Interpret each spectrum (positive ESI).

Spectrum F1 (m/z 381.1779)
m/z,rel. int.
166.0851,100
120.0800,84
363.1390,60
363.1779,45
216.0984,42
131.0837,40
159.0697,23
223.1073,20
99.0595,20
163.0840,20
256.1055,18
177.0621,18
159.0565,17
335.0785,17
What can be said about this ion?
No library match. No formula scored well. Eluted at 3.9 min.

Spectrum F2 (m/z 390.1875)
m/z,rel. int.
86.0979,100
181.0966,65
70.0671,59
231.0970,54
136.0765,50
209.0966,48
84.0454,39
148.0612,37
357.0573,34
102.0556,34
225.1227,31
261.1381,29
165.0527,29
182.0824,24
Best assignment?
Tentative composition C16H28N3O8+. Another ion of the same compound would help confirm this. Eluted at 3.9 min.

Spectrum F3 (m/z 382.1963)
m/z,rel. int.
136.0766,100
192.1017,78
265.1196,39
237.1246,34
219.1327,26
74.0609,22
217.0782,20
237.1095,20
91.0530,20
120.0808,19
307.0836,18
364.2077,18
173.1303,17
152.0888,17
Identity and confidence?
Assigned ions: 265.1196 C13H17N2O4+, 192.1017 C11H14NO2+, 136.0766 C8H10NO+. Tentative composition C18H28N3O6+. Eluted at 3.9 min.
Possible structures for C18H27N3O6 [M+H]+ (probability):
Tyr-Thr-Val, CC(C)C(NC(=O)C(NC(=O)C(N)Cc1ccc(O)cc1)C(C)O)C(=O)O 0.12
Thr-Tyr-Val, CC(C)C(NC(=O)C(Cc1ccc(O)cc1)NC(=O)C(N)C(C)O)C(=O)O 0.05
Tyr-Ser-Leu, CC(C)CC(NC(=O)C(CO)NC(=O)C(N)Cc1ccc(O)cc1)C(=O)O 0.05
none of these 0.78

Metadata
Source given for the study: vinegar
Mass spectrometer: Agilent 5977B,  TripleTOF5600
Run details: material: commercial vinegar
Study: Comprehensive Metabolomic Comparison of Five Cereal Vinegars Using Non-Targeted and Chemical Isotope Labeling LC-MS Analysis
